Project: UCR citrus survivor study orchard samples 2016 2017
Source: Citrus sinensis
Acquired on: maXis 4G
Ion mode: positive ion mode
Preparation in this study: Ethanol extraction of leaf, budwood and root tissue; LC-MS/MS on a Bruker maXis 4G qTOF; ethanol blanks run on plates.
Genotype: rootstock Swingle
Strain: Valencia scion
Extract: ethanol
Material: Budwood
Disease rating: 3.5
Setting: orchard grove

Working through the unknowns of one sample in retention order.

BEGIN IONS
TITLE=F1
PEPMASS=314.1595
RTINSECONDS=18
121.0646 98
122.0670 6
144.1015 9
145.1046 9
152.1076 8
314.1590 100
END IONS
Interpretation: Ion formula probably C15H24NO6+.
Peaks: 121.0646 C8H9O+; 144.1015 C7H14NO2+; 152.1076 C9H14NO+; 314.1590 precursor

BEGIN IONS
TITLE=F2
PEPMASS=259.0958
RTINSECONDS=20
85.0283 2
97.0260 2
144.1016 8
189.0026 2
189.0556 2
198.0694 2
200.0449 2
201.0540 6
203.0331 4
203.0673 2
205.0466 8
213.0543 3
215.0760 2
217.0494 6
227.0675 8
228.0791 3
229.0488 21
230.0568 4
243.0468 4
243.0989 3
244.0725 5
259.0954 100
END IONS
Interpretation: Tentatively Xanthoxyletin, COc1c2c(cc3oc(=O)ccc13)OC(C)(C)C=C2 or a related isomer (C15H14O4, [M+H]+).
Candidates for C15H14O4 [M+H]+, with the chance of each: Xanthoxyletin, COc1c2c(cc3oc(=O)ccc13)OC(C)(C)C=C2, p=12%; 4-methoxy-8,8-dimethylpyrano[2,3-f]chromen-2-one, COc1cc(=O)oc2c3c(ccc12)OC(C)(C)C=C3, p=12%; 5-Methoxyseselin, COc1cc2c(c3oc(=O)ccc13)C=CC(C)(C)O2, p=5%; Alloxanthoxyletin, COc1cc2oc(=O)ccc2c2c1C=CC(C)(C)O2, p=4%; none of these, p=67%
Peaks: 85.0283 C4H5O2+; 189.0556 C11H9O3+; 201.0540 C12H9O3+; 203.0331 C11H7O4+; 213.0543 C13H9O3+; 217.0494 C12H9O4+; 229.0488 C13H9O4+; 259.0954 precursor

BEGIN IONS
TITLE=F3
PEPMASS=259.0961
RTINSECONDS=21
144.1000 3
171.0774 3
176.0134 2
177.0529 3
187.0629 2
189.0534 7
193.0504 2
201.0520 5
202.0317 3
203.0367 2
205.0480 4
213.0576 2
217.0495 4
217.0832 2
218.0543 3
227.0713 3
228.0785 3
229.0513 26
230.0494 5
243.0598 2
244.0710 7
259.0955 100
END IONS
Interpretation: Ion C15H15O4+, likely [M+H]+ of C15H14O4; structure open.
